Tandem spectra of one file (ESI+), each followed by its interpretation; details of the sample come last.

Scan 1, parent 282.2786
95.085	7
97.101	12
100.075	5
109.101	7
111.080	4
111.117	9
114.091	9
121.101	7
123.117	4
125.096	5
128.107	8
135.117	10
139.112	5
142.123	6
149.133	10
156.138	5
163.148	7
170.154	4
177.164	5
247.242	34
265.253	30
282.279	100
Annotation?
Tentatively the lipid FA 18:1 amide (C18H35NO, [M+H]+). Retention time: 13.3 min.
Annotated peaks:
282.279 C18H36NO+ (precursor)
265.253 C18H33O+ loss of NH3
247.242 C18H31+ loss of H2O + NH3
170.154 C10H20NO+
156.138 C9H18NO+
149.133 C11H17+
142.123 C8H16NO+
139.112 C9H15O+
135.117 C10H15+
128.107 C7H14NO+
125.096 C8H13O+
123.117 C9H15+
121.101 C9H13+
114.091 C6H12NO+
111.117 C8H15+
111.080 C7H11O+
109.101 C8H13+
100.075 C5H10NO+
97.101 C7H13+
95.085 C7H11+

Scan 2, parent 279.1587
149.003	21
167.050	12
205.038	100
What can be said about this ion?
The ion is C16H23O4+. A better scan would help confirm this. Some main peaks are unassigned, so the spectrum may be mixed. Retention time: 11.4 min.

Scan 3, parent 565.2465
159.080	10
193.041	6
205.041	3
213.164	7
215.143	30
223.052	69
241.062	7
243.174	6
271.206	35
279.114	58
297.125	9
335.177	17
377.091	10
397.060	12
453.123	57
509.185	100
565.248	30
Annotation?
Best ion formula, uncertain: C29H43O7P2+. Retention time: 12.0 min.
Annotated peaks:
565.248 C29H43O7P2+ (precursor)
509.185 C25H35O7P2+ loss of C4H8
453.123 C21H27O7P2+
397.060 C17H19O7P2+
377.091 C15H23O7P2+
335.177 C19H28O3P+
297.125 C15H22O4P+
279.114 C15H20O3P+
271.206 C19H27O+
243.174 C17H23O+
241.062 C11H14O4P+
223.052 C11H12O3P+
215.143 C15H19O+
213.164 C16H21+
159.080 C11H11O+

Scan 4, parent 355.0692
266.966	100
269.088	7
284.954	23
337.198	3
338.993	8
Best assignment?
Likely siloxane background ion. A better scan would help confirm this. Retention time: 13.1 min.

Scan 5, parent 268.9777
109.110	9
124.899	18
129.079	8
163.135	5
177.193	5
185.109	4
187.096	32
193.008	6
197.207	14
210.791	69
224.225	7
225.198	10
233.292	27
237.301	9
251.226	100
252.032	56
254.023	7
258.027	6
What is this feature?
Likely inorganic or metal-containing ion. A better scan would help confirm this. Retention time: 13.0 min.

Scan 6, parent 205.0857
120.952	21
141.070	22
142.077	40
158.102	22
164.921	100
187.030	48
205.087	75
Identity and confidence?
Mass differences fit CH2O2 + H2O to 141.070. Small ions: 141.070 C11H9+. No confident formula. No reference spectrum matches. Retention time: 12.5 min.

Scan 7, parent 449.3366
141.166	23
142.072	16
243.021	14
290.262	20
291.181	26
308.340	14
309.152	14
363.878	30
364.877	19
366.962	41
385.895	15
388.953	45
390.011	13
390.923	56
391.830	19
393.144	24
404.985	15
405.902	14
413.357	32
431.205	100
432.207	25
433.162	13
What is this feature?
Best ion formula, uncertain: C26H45N2O4+. A better scan would help confirm this. Some main peaks are unassigned, so the spectrum may be mixed. Retention time: 12.6 min.

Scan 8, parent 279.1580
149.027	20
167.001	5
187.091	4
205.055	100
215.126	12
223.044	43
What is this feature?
The ion is C16H23O4+. A better scan would help confirm this. Some main peaks are unassigned, so the spectrum may be mixed. Retention time: 12.1 min.

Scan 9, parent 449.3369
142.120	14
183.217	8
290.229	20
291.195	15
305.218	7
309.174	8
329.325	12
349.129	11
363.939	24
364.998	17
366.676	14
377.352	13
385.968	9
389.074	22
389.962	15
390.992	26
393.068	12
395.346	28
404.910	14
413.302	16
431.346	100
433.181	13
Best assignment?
Best ion formula, uncertain: C26H45N2O4+. A better scan would help confirm this. Some main peaks are unassigned, so the spectrum may be mixed. Retention time: 13.4 min.

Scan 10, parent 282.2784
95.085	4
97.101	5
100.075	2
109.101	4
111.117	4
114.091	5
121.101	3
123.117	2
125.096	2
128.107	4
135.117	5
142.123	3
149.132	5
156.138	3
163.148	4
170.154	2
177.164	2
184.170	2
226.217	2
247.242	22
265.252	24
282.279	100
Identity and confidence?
Tentatively the lipid FA 18:1 amide (C18H35NO, [M+H]+). Retention time: 11.3 min.
Annotated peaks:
282.279 C18H36NO+ (precursor)
265.252 C18H33O+ loss of NH3
247.242 C18H31+ loss of H2O + NH3
226.217 C14H28NO+ loss of C4H8
184.170 C11H22NO+ loss of C7H14
170.154 C10H20NO+
156.138 C9H18NO+
149.132 C11H17+
142.123 C8H16NO+
135.117 C10H15+
128.107 C7H14NO+
125.096 C8H13O+
123.117 C9H15+
121.101 C9H13+
114.091 C6H12NO+
111.117 C8H15+
109.101 C8H13+
100.075 C5H10NO+
97.101 C7H13+
95.085 C7H11+

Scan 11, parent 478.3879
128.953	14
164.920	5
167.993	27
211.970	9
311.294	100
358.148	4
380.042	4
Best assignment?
Best ion formula, uncertain: C29H52NO4+. A better scan would help confirm this. Retention time: 11.7 min.
Annotated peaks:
311.294 C20H39O2+

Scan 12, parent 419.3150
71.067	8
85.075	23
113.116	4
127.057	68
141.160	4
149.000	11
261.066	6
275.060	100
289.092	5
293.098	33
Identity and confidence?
The ion is C26H43O4+. A better scan would help confirm this. Some main peaks are unassigned, so the spectrum may be mixed. Retention time: 13.4 min.

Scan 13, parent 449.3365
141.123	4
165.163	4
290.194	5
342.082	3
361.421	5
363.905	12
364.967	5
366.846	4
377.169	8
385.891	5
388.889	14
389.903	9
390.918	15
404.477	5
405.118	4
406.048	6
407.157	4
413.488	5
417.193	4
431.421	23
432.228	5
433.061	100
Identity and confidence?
Best ion formula, uncertain: C26H45N2O4+. A better scan would help confirm this. Some main peaks are unassigned, so the spectrum may be mixed. Retention time: 11.8 min.

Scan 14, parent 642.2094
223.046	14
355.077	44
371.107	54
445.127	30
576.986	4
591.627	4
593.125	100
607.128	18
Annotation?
Likely siloxane background ion. A better scan would help confirm this. Retention time: 13.1 min.

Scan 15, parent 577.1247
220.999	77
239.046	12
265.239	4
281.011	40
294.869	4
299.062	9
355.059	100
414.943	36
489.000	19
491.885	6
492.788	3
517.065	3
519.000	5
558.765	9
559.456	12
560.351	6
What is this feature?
Likely siloxane background ion. A better scan would help confirm this. Retention time: 13.1 min.

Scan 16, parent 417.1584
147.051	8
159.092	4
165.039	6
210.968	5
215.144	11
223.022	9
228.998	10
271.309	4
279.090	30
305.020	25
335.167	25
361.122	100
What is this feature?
Best ion formula, uncertain: C19H31O6P2+. A better scan would help confirm this. Some main peaks are unassigned, so the spectrum may be mixed. Retention time: 12.5 min.

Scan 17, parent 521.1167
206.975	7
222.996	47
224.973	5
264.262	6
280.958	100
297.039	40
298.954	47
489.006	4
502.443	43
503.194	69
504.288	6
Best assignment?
Likely siloxane background ion. A better scan would help confirm this. Retention time: 12.2 min.

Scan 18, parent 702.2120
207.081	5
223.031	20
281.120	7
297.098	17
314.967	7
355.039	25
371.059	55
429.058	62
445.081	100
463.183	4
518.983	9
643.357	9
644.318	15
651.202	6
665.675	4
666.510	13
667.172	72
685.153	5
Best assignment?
Likely siloxane background ion. A better scan would help confirm this. Retention time: 12.0 min.

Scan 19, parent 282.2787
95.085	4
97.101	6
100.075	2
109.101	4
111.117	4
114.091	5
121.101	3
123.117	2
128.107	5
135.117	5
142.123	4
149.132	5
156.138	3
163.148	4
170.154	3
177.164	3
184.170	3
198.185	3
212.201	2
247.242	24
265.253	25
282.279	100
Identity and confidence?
Tentatively the lipid FA 18:1 amide (C18H35NO, [M+H]+). Retention time: 11.7 min.
Annotated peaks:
282.279 C18H36NO+ (precursor)
265.253 C18H33O+ loss of NH3
247.242 C18H31+ loss of H2O + NH3
212.201 C13H26NO+ loss of C5H10
198.185 C12H24NO+ loss of C6H12
184.170 C11H22NO+ loss of C7H14
170.154 C10H20NO+
156.138 C9H18NO+
149.132 C11H17+
142.123 C8H16NO+
135.117 C10H15+
128.107 C7H14NO+
123.117 C9H15+
121.101 C9H13+
114.091 C6H12NO+
111.117 C8H15+
109.101 C8H13+
100.075 C5H10NO+
97.101 C7H13+
95.085 C7H11+

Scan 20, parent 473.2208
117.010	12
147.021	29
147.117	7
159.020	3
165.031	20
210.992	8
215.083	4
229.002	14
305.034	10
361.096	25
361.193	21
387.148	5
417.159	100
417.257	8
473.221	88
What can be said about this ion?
Mass differences fit C4H8 to 417.159. Small ions: 147.117 C11H15+. Candidate ion formulas, none certain: C23H39O6P2+, score 0.32. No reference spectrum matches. Retention time: 12.5 min.

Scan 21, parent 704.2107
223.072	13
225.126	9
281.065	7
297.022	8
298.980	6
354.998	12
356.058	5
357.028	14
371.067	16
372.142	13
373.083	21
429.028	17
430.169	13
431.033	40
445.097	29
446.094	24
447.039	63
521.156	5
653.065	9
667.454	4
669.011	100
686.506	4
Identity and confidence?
Likely siloxane background ion. A better scan would help confirm this. Retention time: 11.8 min.

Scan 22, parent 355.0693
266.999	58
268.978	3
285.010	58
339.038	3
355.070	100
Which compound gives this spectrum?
Likely siloxane background ion. Retention time: 11.9 min.

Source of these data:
Organism: Homo sapiens
Sample: method: LC-MS positive mode, Orbitrap Velos, CSH column; extract: modified Folch chloroform/methanol; material: plasma
Data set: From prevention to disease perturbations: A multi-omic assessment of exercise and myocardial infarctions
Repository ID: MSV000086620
